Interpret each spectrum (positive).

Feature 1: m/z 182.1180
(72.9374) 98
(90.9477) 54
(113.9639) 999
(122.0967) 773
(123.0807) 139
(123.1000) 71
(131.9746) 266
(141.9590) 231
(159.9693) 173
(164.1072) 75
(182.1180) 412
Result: C10H16NO2+; most likely C10H15NO2 as [M+H]+. No structure assigned. Some main peaks are unassigned, so the spectrum may be mixed. Observed at 3.6 min.

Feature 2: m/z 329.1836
(107.0493) 10 C7H7O+
(133.0651) 55 C9H9O+
(136.0397) 187 C7H6NO2+
(137.0430) 9
(148.0735) 73 C7H11NNaO+
(154.0500) 84 C7H8NO3+
(177.0913) 43 C11H13O2+
(204.0998) 22 C10H15NNaO2+
(329.1836) 999 C17H26N2NaO3+ precursor
Result: Ion formula probably C17H26N2NaO3+. A better scan would help confirm this. Observed at 3.6 min.

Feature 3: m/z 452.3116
(67.0547) 86 C5H7+
(70.0655) 77 C4H8N+
(81.0339) 83 C5H5O+
(81.0702) 145 C6H9+
(84.0810) 237 C5H10N+
(91.8884) 99
(95.0607) 85 C5H7N2+
(95.0856) 64 C7H11+
(99.0806) 67 C6H11O+
(104.1072) 103 C5H14NO+
(109.1013) 80 C8H13+
(110.0715) 999 C5H8N3+
(116.0709) 85 C5H10NO2+
(126.0919) 127 C7H12NO+
(144.0661) 121 C6H10NO3+
(145.1017) 65 C11H13+
(156.0768) 389 C6H10N3O2+
(158.9766) 140
(162.0767) 88 C6H12NO4+
(169.1021) 71 C13H13+
(180.1022) 205 C10H14NO2+
(275.0394) 69
(283.2014) 69 C15H27N2O3+
(329.1505) 128
(337.2118) 65 C18H29N2O4+
(355.2240) 99 C18H31N2O5+ (loss of C6H11N)
(406.3074) 134 C23H40N3O3+ (loss of CH2O2)
(452.3117) 939 C24H42N3O5+ precursor
Result: Ion formula probably C24H42N3O5+. Observed at 3.6 min.
Possible structures for C24H41N3O5 [M+H]+ (probability): O=C(O)CCCCCCCCCCCCCCCCC(=O)NC(Cc1cnc[nH]1)C(=O)O (in silico) (11%); none of these (89%)
